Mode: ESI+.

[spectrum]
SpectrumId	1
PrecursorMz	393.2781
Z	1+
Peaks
[55.0547, 7.0] "C4H7+"
[57.0704, 20.4] "C4H9+"
[67.0546, 14.6] "C5H7+"
[69.0702, 13.4] "C5H9+"
[71.0858, 17.6] "C5H11+"
[81.0700, 24.1] "C6H9+"
[83.0856, 15.0] "C6H11+"
[85.1013, 9.0] "C6H13+"
[93.0698, 7.2] "C7H9+"
[95.0856, 42.5] "C7H11+"
[97.1012, 9.6] "C7H13+"
[98.9841, 17.1]
[107.0855, 12.9] "C8H11+"
[109.1012, 28.1] "C8H13+"
[119.0854, 9.5] "C9H11+"
[121.1011, 11.8]
[123.1166, 14.0]
[129.0546, 8.3]
[133.1011, 7.8]
[135.1167, 12.7]
[147.1165, 6.2] "C11H15+"
[149.1325, 9.6] "C11H17+"
[155.0103, 56.6]
[157.1012, 6.6] "C12H13+"
[163.1480, 8.5] "C12H19+"
[171.1171, 5.3] "C13H15+"
[175.0754, 14.9] "C11H11O2+"
[177.1635, 6.9] "C13H21+"
[189.0909, 12.3] "C12H13O2+"
[205.1951, 5.6] "C15H25+"
[215.1071, 5.8] "C14H15O2+"
[217.1219, 5.2] "C14H17O2+"
[241.1221, 6.1] "C16H17O2+"
[365.2832, 5.2] "C26H37O+ loss of CO"
[375.2634, 7.0]
[393.2779, 100.0] "precursor"
Result: Ion formula C27H37O2+; adduct and structure open. (p = 0.93). Elutes at 418 s.

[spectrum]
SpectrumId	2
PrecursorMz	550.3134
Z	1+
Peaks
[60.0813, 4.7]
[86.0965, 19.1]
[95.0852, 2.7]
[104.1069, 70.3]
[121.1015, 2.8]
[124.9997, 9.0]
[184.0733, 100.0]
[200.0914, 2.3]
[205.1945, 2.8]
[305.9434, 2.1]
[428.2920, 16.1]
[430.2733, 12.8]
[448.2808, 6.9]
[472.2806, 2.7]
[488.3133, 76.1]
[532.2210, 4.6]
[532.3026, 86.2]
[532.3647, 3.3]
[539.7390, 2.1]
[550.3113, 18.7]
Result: Neutral losses: H2O to 532.3026. Candidate ion formulas, none certain: C26H49NO9P+, score 0.66; C31H45NNaO6+, score 0.32. Top candidate: [M+H]+ of C26H48NO9P. Assuming C26H49NO9P+: fragment formulas: 532.3026 C26H47NO8P+, 488.3133 C25H47NO6P+, 448.2808 C22H43NO6P+, 428.2920 C23H43NO4P+, 184.0733 C5H15NO4P+, 124.9997 C2H6O4P+, 104.1069 C5H14NO+, 86.0965 C5H12N+, 60.0813 C3H10N+. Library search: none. Elutes at 432 s.

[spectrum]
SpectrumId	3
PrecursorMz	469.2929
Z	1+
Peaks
[57.0704, 7.1] "C4H9+"
[58.0736, 1.5]
[69.0702, 0.9]
[71.0858, 6.2] "C5H11+"
[72.0890, 1.7]
[73.0651, 2.5] "C4H9O+"
[81.0699, 1.7] "C6H9+"
[85.1013, 4.9] "C6H13+"
[86.1045, 1.9]
[89.0598, 26.4]
[90.0631, 6.0]
[95.0856, 2.4] "C7H11+"
[97.1011, 1.5] "C7H13+"
[107.0703, 0.9]
[109.1011, 1.4]
[111.1165, 1.1]
[123.1171, 0.8]
[133.0859, 11.4]
[134.0890, 3.5]
[177.1122, 2.4]
[178.1157, 1.0]
[191.0697, 2.2] "C11H11O3+"
[231.1015, 3.2] "C14H15O3+"
[243.1020, 3.8] "C15H15O3+"
[245.1174, 1.2]
[257.1172, 2.8] "C16H17O3+"
[258.2507, 1.0]
[259.1323, 1.1]
[273.1483, 1.0]
[283.1748, 0.8]
[284.1776, 1.1]
[285.1483, 0.9]
[299.1630, 0.7]
[409.2718, 35.4] "C25H38NaO3+ loss of C2H4O2"
[452.3687, 2.6]
[469.2921, 100.0] "precursor"
Result: Best ion formula, uncertain: C27H42NaO5+. Another ion of the same compound would help confirm this. (p = 0.62). Elutes at 426 s.

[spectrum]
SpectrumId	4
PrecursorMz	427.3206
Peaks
[55.0547, 6.2] "C4H7+"
[67.0545, 6.4] "C5H7+"
[69.0702, 12.4] "C5H9+"
[79.0545, 6.5] "C6H7+"
[81.0700, 26.9] "C6H9+"
[83.0856, 12.8] "C6H11+"
[93.0699, 13.8] "C7H9+"
[95.0855, 37.7] "C7H11+"
[97.0648, 11.6] "C6H9O+"
[97.1011, 6.8] "C7H13+"
[105.0697, 7.3] "C8H9+"
[107.0855, 17.1] "C8H11+"
[109.1011, 29.6] "C8H13+"
[119.0855, 10.3] "C9H11+"
[121.1011, 14.5]
[123.1167, 17.5]
[133.1013, 8.1]
[134.0963, 100.0]
[135.0999, 44.0]
[135.1160, 13.7]
[137.1323, 11.4] "C10H17+"
[145.1011, 8.8] "C11H13+"
[147.1166, 6.8] "C11H15+"
[149.1324, 10.8] "C11H17+"
[151.1482, 9.6] "C11H19+"
[159.1167, 7.5] "C12H15+"
[163.1480, 12.1] "C12H19+"
[173.1325, 8.0] "C13H17+"
[177.1636, 9.5] "C13H21+"
[180.1018, 69.8]
[181.1052, 42.4]
[189.0909, 9.6] "C12H13O2+"
[205.1950, 11.4] "C15H25+"
[219.2107, 10.9] "C16H27+"
[409.3087, 7.9]
[427.3263, 20.5]
Result: Ion formula C28H43O3+; adduct and structure open. A better scan would help confirm this. (p = 0.98). Elutes at 459 s.
Ranked candidates for C28H42O3 [M+H]+: 5,8-Epidioxyergosta-6,9(11),22-trien-3-ol, CC(C)C(C)C=CC(C)C1CCC2C34C=CC5(CC(O)CCC5(C)C3=CCC12C)OO4 0.10 | none of these 0.90

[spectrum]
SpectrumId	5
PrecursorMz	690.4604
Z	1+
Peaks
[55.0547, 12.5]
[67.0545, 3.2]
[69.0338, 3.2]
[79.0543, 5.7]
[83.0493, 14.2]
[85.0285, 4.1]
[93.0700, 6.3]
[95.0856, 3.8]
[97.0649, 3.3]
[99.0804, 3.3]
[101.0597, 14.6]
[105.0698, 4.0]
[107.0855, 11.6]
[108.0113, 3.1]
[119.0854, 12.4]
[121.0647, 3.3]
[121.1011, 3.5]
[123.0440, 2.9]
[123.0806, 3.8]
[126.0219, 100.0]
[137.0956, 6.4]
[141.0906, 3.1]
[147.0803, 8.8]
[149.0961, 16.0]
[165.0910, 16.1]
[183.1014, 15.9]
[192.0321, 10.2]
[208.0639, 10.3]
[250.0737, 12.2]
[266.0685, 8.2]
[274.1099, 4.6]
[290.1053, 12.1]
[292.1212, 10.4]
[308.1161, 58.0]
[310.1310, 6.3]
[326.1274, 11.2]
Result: Candidate ion formulas, none certain: C36H68NO9S+, score 0.80. Assuming C36H68NO9S+: main product ions: 326.1274 C12H24NO7S+, 310.1310 C12H24NO6S+, 308.1161 C12H22NO6S+, 292.1212 C12H22NO5S+, 290.1053 C12H20NO5S+, 274.1099 C12H20NO4S+, 266.0685 C9H16NO6S+, 250.0737 C9H16NO5S+, 208.0639 C7H14NO4S+, 192.0321 C6H10NO4S+, 183.1014 C10H15O3+, 165.0910 C10H13O2+, 149.0961 C10H13O+, 147.0803 C10H11O+, 137.0956 C9H13O+, 126.0219 C2H8NO3S+, 119.0854 C9H11+, 107.0855 C8H11+, 105.0698 C8H9+, 101.0597 C5H9O2+, 93.0700 C7H9+, 85.0285 C4H5O2+, 83.0493 C5H7O+, 79.0543 C6H7+, 55.0547 C4H7+. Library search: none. Elutes at 454 s.

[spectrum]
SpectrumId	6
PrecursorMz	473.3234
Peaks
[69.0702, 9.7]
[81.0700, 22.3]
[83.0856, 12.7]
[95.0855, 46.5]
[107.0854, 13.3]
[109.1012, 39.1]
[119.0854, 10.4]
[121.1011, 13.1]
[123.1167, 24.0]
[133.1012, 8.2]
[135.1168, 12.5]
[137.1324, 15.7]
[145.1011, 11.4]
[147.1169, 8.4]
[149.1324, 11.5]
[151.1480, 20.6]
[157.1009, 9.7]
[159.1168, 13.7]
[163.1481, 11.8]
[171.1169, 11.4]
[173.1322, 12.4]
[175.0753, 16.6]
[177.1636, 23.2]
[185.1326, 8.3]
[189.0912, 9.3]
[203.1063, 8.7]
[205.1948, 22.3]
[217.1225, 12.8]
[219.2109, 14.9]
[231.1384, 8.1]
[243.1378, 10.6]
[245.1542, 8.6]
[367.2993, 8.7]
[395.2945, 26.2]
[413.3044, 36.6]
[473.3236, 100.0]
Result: Fragments with one fitting formula: 173.1322 C13H17+, 171.1169 C13H15+, 163.1481 C12H19+, 159.1168 C12H15+, 157.1009 C12H13+, 151.1480 C11H19+, 149.1324 C11H17+, 147.1169 C11H15+, 145.1011 C11H13+, 137.1324 C10H17+, 119.0854 C9H11+, 109.1012 C8H13+, 107.0854 C8H11+, 95.0855 C7H11+, 83.0856 C6H11+, 81.0700 C6H9+, 69.0702 C5H9+. Candidate ion formulas, none certain: C27H46NaO5+, score 0.11. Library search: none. Elutes at 444 s.

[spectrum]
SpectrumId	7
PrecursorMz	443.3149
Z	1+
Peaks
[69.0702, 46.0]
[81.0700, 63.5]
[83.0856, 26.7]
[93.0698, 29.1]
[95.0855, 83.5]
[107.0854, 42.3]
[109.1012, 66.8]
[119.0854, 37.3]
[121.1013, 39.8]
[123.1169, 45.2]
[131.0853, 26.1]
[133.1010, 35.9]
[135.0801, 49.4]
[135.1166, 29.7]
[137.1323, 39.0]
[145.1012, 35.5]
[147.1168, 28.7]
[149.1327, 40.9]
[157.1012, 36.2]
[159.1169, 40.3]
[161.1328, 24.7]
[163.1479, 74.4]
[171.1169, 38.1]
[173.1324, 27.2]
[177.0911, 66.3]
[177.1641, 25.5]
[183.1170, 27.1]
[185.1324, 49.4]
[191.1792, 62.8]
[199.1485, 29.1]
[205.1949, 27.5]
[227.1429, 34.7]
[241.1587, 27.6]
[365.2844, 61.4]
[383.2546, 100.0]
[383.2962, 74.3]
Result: Fragments with one fitting formula: 173.1324 C13H17+, 171.1169 C13H15+, 163.1479 C12H19+, 161.1328 C12H17+, 159.1169 C12H15+, 157.1012 C12H13+, 149.1327 C11H17+, 147.1168 C11H15+, 145.1012 C11H13+, 137.1323 C10H17+, 135.0801 C9H11O+, 131.0853 C10H11+, 119.0854 C9H11+, 109.1012 C8H13+, 107.0854 C8H11+, 95.0855 C7H11+, 93.0698 C7H9+, 83.0856 C6H11+, 81.0700 C6H9+, 69.0702 C5H9+. No formula scored well. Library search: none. Elutes at 422 s.

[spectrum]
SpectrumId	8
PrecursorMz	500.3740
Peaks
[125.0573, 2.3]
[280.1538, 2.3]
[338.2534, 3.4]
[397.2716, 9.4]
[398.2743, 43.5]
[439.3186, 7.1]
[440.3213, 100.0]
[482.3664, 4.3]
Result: Best ion formula, uncertain: C31H50NO4+. Another ion of the same compound would help confirm this. Elutes at 439 s.

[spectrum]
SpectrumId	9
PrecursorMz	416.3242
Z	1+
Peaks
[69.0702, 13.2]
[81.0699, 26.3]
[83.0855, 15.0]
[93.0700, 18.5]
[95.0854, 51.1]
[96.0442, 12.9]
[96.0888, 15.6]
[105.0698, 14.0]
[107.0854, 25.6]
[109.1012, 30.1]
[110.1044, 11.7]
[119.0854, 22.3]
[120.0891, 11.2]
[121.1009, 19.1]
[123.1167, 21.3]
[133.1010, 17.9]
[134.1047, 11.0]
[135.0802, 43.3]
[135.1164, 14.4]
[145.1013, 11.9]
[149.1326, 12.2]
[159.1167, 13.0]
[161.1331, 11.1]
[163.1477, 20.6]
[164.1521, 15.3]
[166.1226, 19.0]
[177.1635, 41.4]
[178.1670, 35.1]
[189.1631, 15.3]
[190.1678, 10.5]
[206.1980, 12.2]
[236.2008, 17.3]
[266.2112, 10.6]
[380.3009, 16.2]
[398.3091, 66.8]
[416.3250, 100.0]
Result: Ion formula C27H43O3+; adduct and structure open. The selected precursor is its M+1 isotope peak. (p = 0.96). Elutes at 429 s.

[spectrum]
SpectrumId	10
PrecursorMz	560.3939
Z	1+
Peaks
[81.0699, 4.6] "C6H9+"
[82.0651, 4.5] "C5H8N+"
[93.0699, 3.0] "C7H9+"
[95.0855, 12.5] "C7H11+"
[107.0854, 4.1] "C8H11+"
[109.1012, 9.3] "C8H13+"
[114.0547, 3.7] "C5H8NO2+"
[119.0856, 3.9] "C9H11+"
[121.1011, 5.5]
[123.1169, 4.5]
[133.1011, 5.0]
[135.1168, 3.8]
[145.1011, 4.4] "C11H13+"
[146.0810, 5.9] "C6H12NO3+"
[147.1168, 9.0] "C11H15+"
[149.0963, 3.0] "C10H13O+"
[159.1162, 3.0] "C12H15+"
[161.1323, 3.5] "C12H17+"
[163.1119, 3.9] "C11H15O+"
[163.1477, 5.0] "C12H19+"
[173.1327, 2.8] "C13H17+"
[177.1636, 8.4] "C13H21+"
[186.1124, 17.1] "C9H16NO3+"
[187.1478, 4.1] "C14H19+"
[189.1636, 3.3] "C14H21+"
[191.1783, 3.3]
[199.1476, 2.9] "C15H19+"
[201.1639, 3.3] "C15H21+"
[205.1946, 4.4] "C15H25+"
[215.1794, 4.0] "C16H23+"
[271.2413, 4.2] "C20H31+"
[297.2581, 5.4] "C22H33+"
[315.2684, 5.7] "C22H35O+"
[482.3618, 7.7] "C31H48NO3+ loss of C2H6O3"
[500.3732, 24.9] "C31H50NO4+ loss of C2H4O2"
[560.3943, 100.0] "precursor"
Result: C33H54NO6+; most likely C33H53NO6 as [M+H]+. No structure assigned. (p = 0.82). Elutes at 447 s.

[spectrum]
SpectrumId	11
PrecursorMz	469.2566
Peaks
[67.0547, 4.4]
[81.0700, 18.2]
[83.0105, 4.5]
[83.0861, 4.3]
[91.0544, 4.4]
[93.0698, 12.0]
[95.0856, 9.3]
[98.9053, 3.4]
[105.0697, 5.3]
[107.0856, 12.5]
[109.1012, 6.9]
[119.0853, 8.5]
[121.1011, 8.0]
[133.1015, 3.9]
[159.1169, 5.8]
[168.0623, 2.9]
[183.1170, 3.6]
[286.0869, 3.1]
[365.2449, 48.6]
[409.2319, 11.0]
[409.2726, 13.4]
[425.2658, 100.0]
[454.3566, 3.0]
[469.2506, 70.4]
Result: Neutral losses: CO2 to 425.2658. Fragments with one fitting formula: 159.1169 C12H15+, 119.0853 C9H11+, 109.1012 C8H13+, 107.0856 C8H11+, 105.0697 C8H9+, 95.0856 C7H11+, 93.0698 C7H9+, 81.0700 C6H9+. No formula scored well. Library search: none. Elutes at 419 s.

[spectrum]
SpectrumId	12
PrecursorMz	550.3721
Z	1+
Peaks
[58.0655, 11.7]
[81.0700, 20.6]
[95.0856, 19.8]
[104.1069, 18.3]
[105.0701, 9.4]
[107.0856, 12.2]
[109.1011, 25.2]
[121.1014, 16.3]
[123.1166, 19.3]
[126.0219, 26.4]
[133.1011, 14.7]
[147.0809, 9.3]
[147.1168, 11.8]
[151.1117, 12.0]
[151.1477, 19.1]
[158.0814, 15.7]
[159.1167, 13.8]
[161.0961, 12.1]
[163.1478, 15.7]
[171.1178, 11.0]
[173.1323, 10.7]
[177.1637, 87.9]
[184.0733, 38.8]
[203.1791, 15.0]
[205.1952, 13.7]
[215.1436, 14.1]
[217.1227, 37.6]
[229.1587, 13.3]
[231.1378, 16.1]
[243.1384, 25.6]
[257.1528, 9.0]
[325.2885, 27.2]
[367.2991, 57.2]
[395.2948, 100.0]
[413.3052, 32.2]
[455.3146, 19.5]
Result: Fragments with one fitting formula: 173.1323 C13H17+, 163.1478 C12H19+, 159.1167 C12H15+, 158.0814 C7H12NO3+, 151.1477 C11H19+, 151.1117 C10H15O+, 147.1168 C11H15+, 109.1011 C8H13+, 107.0856 C8H11+, 105.0701 C8H9+, 104.1069 C5H14NO+, 95.0856 C7H11+, 81.0700 C6H9+, 58.0655 C3H8N+. Commonly read as 104.1069 (choline), though other structures fit. No formula scored well. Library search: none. Elutes at 447 s.

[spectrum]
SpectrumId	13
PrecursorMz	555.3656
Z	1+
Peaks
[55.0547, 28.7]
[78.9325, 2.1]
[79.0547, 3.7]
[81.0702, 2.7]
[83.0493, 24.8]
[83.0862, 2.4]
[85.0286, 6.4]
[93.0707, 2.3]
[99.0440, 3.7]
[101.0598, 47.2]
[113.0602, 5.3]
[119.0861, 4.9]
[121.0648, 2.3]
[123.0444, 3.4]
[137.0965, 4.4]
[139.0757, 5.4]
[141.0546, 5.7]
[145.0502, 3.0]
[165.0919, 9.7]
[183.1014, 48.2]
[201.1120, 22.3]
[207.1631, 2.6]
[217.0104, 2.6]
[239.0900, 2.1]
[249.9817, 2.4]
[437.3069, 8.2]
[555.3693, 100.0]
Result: Fragments with one fitting formula: 141.0546 C7H9O3+, 139.0757 C8H11O2+, 137.0965 C9H13O+, 123.0444 C7H7O2+, 101.0598 C5H9O2+, 99.0440 C5H7O2+, 85.0286 C4H5O2+, 83.0493 C5H7O+, 81.0702 C6H9+. No formula scored well. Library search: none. Elutes at 438 s.

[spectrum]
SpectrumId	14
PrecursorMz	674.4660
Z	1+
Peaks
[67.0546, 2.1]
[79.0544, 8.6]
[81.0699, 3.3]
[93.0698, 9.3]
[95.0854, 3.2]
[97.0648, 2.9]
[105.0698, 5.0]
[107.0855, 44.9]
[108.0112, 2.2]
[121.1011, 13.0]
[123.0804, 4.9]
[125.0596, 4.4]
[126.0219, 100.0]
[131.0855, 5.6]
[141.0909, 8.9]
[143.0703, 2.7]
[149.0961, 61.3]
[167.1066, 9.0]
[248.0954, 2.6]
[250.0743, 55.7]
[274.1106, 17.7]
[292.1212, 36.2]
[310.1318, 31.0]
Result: Fragments with one fitting formula: 167.1066 C10H15O2+, 149.0961 C10H13O+, 141.0909 C8H13O2+, 131.0855 C10H11+, 107.0855 C8H11+, 105.0698 C8H9+, 93.0698 C7H9+, 79.0544 C6H7+. Candidate ion formulas, none certain: C36H68NO8S+, score 0.13. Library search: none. Elutes at 444 s.

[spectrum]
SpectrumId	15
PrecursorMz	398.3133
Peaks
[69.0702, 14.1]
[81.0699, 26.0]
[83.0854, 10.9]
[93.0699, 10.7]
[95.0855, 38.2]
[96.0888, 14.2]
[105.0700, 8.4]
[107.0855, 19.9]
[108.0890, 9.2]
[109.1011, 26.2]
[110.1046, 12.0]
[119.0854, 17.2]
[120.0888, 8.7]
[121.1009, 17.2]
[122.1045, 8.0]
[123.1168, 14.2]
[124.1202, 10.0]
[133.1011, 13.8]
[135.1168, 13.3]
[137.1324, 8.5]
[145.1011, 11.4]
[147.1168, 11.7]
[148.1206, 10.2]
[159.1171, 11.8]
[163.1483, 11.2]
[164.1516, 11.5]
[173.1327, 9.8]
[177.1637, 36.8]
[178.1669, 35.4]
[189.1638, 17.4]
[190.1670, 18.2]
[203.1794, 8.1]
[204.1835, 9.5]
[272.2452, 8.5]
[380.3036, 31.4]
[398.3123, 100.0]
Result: Best ion formula, uncertain: C27H41O2+. The selected precursor is its M+1 isotope peak. (p = 0.86). Elutes at 446 s.

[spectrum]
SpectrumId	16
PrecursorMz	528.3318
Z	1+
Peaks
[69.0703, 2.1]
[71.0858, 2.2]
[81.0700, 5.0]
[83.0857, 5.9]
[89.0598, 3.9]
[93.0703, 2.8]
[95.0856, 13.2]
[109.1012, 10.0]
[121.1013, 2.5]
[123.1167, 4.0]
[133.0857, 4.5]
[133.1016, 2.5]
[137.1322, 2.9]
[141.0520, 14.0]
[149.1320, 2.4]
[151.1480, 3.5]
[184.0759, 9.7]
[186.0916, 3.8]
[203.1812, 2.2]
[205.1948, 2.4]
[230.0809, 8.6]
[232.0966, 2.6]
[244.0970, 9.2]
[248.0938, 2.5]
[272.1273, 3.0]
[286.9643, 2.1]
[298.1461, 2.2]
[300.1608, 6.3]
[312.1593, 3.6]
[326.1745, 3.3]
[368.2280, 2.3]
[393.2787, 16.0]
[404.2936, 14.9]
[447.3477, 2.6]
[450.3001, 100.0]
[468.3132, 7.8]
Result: Candidate ion formulas, none certain: C31H46NO6+, score 0.80. Assuming C31H46NO6+: peaks explained: 450.3001 C29H40NO3+, 404.2936 C28H38NO+, 393.2787 C27H37O2+, 244.0970 C14H14NO3+, 230.0809 C13H12NO3+, 184.0759 C12H10NO+, 109.1012 C8H13+, 95.0856 C7H11+, 83.0857 C6H11+, 81.0700 C6H9+. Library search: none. Elutes at 440 s.

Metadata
Source given for the study: environmental samples
Mass spectrometer: Q Exactive
Method: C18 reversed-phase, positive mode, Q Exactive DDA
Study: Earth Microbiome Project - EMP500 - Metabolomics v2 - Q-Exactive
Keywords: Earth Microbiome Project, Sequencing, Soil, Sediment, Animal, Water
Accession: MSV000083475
